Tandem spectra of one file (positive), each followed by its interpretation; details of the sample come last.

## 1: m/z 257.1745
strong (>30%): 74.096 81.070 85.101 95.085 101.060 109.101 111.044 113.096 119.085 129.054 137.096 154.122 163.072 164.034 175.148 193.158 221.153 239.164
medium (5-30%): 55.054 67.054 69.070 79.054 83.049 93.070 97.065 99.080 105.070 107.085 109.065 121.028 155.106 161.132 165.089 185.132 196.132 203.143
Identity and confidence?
Neutral losses: H2O to 239.164, 2 H2O to 221.153, 3 H2O to 203.143, CH2O2 + H2O to 193.158. Fragment formulas: 239.164 C14H23O3+, 221.153 C14H21O2+, 193.158 C13H21O+, 175.148 C13H19+, 101.060 C5H9O2+, 95.085 C7H11+. The ion is C14H25O4+. (p = 1.00). Elutes at 212 s.

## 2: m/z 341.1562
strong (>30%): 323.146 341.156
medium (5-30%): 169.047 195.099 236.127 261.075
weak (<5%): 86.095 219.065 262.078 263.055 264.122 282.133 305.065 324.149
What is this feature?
Neutral losses: H2O to 323.146, C6H10O4 to 195.099. Main product ions: 323.146 C15H24NaO6+, 195.099 C9H16NaO3+. C15H26NaO7+; most likely C15H26O7 as [M+Na]+. No structure assigned. (p = 0.85). Elutes at 213 s.

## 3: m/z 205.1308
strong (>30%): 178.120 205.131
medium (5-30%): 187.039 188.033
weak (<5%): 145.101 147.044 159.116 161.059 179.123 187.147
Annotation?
Neutral losses: HCN to 178.120. Ion formula probably C10H18N2NaO+. A better scan would help confirm this. (p = 0.83). Elutes at 213 s.

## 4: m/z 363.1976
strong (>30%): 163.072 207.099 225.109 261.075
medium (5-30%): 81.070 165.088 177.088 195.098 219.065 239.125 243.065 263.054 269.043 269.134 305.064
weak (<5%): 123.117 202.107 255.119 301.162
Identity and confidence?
C13H27N6O6+; most likely C13H26N6O6 as [M+H]+. No structure assigned. Elutes at 214 s.

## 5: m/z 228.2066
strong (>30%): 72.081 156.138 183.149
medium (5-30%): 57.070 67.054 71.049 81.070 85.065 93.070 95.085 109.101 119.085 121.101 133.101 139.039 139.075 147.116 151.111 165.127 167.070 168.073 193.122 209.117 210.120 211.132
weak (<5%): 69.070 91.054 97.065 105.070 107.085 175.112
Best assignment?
Neutral losses: C2H7N to 183.149. The ion is C12H26N3O+. A better scan would help confirm this. (p = 0.94). Elutes at 214 s.

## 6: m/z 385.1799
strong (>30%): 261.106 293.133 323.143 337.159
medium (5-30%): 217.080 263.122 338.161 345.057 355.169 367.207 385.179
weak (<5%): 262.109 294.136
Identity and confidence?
Neutral losses: CH2O to 355.169. Ion formula probably C13H26N6NaO6+. (p = 0.67). Elutes at 214 s.
Chance of each structure for C13H26N6O6 [M+Na]+: COCN(COC)c1nc(N(CO)CO)nc(N(COC)COC)n1 (0.32); COCN(CO)c1nc(N(CO)COC)nc(N(COC)COC)n1 (0.12); none of these (0.56)

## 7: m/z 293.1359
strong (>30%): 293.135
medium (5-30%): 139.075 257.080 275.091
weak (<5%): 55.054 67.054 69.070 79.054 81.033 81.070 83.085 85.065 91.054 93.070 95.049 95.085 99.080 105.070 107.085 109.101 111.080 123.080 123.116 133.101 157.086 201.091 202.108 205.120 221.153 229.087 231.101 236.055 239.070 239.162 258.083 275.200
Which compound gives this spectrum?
Ion formula probably C14H22NaO5+. This ion alone may not settle the call. Elutes at 215 s.

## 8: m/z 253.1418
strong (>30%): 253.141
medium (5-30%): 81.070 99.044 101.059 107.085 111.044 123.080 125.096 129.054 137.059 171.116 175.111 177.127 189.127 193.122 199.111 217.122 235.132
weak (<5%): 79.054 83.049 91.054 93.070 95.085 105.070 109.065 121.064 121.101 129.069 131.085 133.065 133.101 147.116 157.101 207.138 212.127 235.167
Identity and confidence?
Neutral losses: H2O to 235.132, 2 H2O to 217.122, C2H4O2 to 193.122, CH2O2 + H2O to 189.127. By mass alone: 137.059 C8H9O2+, 129.054 C6H9O3+, 125.096 C8H13O+, 123.080 C8H11O+, 111.044 C6H7O2+, 107.085 C8H11+, 101.059 C5H9O2+, 81.070 C6H9+. Elutes at 215 s.

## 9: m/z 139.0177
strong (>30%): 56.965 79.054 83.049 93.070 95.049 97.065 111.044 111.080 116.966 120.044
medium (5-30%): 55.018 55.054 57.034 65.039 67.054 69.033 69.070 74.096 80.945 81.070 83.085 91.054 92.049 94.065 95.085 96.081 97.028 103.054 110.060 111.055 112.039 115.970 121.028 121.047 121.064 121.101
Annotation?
By mass alone: 92.049 C6H6N+, 65.039 C5H5+, 57.034 C3H5O+, 55.054 C4H7+. Elutes at 217 s.

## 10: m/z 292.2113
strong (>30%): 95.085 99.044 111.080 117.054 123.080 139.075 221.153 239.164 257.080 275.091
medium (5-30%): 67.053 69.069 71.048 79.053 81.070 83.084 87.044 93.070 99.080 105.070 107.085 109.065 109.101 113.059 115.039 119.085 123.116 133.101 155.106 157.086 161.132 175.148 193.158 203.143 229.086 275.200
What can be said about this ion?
Fragment formulas: 239.164 C14H23O3+, 221.153 C14H21O2+, 139.075 C8H11O2+, 99.044 C5H7O2+. The ion is C14H30NO5+. (p = 1.00). Elutes at 217 s.

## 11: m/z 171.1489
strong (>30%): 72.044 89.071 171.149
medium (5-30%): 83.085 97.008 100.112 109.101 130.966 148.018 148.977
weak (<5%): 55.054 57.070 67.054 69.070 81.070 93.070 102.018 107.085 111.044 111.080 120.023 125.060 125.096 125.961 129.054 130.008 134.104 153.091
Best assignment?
Tentatively 3-Cyclohexyl-1,1-dimethylurea, CN(C)C(=O)NC1CCCCC1 (C9H18N2O, [M+H]+). (p = 0.52). Elutes at 218 s.
Chance of each structure for C9H18N2O [M+H]+: 3-Cyclohexyl-1,1-dimethylurea, CN(C)C(=O)NC1CCCCC1 (0.52); none of these (0.48)

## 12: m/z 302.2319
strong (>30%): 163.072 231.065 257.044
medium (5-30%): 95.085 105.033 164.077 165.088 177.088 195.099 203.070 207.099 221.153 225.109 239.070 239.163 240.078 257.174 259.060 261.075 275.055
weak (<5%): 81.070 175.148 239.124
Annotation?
Fragment formulas: 257.174 C14H25O4+, 239.163 C14H23O3+, 221.153 C14H21O2+, 105.033 C7H5O+, 95.085 C7H11+, 81.070 C6H9+. C16H32NO4+; most likely C16H28O4 as [M+NH4]+. No structure assigned. Some main peaks are unassigned, so the spectrum may be mixed. Elutes at 219 s.

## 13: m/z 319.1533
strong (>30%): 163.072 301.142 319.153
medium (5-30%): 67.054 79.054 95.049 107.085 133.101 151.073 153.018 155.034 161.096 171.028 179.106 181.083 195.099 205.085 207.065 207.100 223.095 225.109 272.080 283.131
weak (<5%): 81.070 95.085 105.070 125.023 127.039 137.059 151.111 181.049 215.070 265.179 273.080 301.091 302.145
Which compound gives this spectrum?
Neutral losses: H2O to 301.142, 2 H2O to 283.131. Main product ions: 301.142 C18H21O4+, 207.065 C11H11O4+, 155.034 C7H7O4+, 153.018 C7H5O4+. C18H23O5+; most likely C18H22O5 as [M+H]+. No structure assigned. (p = 0.90). Elutes at 219 s.

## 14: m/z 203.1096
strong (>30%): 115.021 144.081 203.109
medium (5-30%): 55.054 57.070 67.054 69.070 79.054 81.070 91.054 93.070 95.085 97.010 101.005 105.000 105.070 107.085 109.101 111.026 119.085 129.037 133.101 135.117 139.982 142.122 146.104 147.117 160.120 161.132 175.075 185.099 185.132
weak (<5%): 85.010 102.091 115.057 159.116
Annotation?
Neutral losses: H2O to 185.099. By mass alone: 142.122 C8H16NO+, 109.101 C8H13+, 95.085 C7H11+, 81.070 C6H9+, 69.070 C5H9+, 67.054 C5H7+, 57.070 C4H9+, 55.054 C4H7+. Elutes at 221 s.

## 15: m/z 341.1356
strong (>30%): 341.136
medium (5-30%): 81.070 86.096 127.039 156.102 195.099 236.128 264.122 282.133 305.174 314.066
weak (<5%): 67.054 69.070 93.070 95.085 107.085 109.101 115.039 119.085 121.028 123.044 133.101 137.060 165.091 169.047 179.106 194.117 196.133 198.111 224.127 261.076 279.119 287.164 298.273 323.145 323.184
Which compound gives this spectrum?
By mass alone: 156.102 C8H14NO2+, 127.039 C6H7O3+, 107.085 C8H11+, 95.085 C7H11+, 93.070 C7H9+, 86.096 C5H12N+, 81.070 C6H9+, 67.054 C5H7+. Possible markers: 86.096 (leucine or isoleucine immonium). Elutes at 221 s.

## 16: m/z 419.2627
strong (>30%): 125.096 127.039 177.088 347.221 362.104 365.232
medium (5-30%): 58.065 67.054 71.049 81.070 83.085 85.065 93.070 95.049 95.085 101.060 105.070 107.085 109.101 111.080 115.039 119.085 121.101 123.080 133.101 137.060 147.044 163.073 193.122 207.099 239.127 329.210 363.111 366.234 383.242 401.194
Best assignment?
Neutral losses: 2 H2O to 383.242, 3 H2O to 365.232. By mass alone: 127.039 C6H7O3+, 125.096 C8H13O+, 111.080 C7H11O+, 109.101 C8H13+, 107.085 C8H11+, 95.085 C7H11+, 93.070 C7H9+, 81.070 C6H9+. Elutes at 222 s.

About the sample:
Species: Alternaria
MS platform: Q Exactive
Preparation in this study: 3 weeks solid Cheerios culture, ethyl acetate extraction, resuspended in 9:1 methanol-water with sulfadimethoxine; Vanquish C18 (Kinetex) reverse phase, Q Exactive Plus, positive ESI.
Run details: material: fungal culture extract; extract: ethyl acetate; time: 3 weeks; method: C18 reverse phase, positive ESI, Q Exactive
Dataset: Chemical and Genetic Fungal Diversity
Keywords: LCMS, ALTERNARIA
